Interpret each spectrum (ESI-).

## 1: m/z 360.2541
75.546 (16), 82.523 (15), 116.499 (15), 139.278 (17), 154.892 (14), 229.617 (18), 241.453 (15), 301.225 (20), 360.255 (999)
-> Ion formula C22H34NO3-; adduct and structure open. A better scan would help confirm this. It comes off at 2.0 min. CE 25.

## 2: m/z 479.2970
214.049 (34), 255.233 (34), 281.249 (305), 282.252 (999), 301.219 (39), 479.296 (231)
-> Ion formula C23H45NO7P-; adduct and structure open. The selected precursor is its M+1 isotope peak. It comes off at 2.0 min. CE 25.

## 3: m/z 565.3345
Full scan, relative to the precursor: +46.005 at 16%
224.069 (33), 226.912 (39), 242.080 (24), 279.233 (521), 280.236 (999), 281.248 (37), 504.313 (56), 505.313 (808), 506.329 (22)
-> Ion formula C27H51NO9P-; adduct and structure open. The selected precursor is its M+1 isotope peak. It comes off at 2.0 min. CE 25.

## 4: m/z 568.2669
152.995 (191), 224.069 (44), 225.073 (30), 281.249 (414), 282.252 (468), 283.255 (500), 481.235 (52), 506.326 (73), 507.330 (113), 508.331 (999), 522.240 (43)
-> Tentative composition C28H43NO9P-. A better scan would help confirm this. Much of the strong signal is not assigned to this ion. The spectrum may be mixed. It comes off at 2.1 min. CE 25.

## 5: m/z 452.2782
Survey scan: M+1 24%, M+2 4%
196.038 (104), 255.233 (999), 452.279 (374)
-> Likely the lipid LPE 16:0 (C21H44NO7P, [M-H]-). It comes off at 2.1 min. CE 25.
Assigned peaks: 196.038: C5H11NO5P- | 255.233: C16H31O2- (loss of C5H12NO5P) | 452.279: C21H43NO7P- (precursor)

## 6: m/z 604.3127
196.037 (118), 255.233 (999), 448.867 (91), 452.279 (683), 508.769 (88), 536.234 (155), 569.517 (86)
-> Candidate ion formulas, none certain: C32H46NO10- (53% of fragment height). If right, neutral C32H47NO10, [M-H]-. Assuming C32H46NO10-: peaks explained: 452.279 C28H38NO4-, 255.233 C16H31O2-. It comes off at 2.1 min. CE 25.

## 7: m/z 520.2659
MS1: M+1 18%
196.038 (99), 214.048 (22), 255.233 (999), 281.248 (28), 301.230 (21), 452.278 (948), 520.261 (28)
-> Likely the lipid LPE 16:0 (C21H44NO7P, [M-H+HCOONa]-). Another ion of the same compound would help confirm this. It comes off at 2.2 min. CE 25.
Assigned peaks: 255.233: C16H31O2- | 452.278: C21H43NO7P- (loss of CHNaO2) | 520.261: C22H44NNaO9P- (precursor)

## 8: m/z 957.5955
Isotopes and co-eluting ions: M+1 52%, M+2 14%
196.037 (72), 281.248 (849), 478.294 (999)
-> Tentative composition C46H91N2O14P2-. Likely class: Glycerophospholipids. It comes off at 2.2 min. CE 25.
Assigned peaks: 196.037: C5H11NO5P- | 281.248: C18H33O2- | 478.294: C23H45NO7P-

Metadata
Species: Mus musculus
Instrument: Thermo Q Exactive Plus Orbitrap
Study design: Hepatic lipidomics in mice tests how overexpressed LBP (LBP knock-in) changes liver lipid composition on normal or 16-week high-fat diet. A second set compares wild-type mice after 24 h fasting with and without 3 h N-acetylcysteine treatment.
Run details: treatment: 24 h fasting, no NAC; genotype: wild type; method: negative mode, reversed phase C18; material: liver; chromatography: Reversed phase; ACQUITY UPLC CSH C18 (100 x 2.1mm,1.7um)
Project: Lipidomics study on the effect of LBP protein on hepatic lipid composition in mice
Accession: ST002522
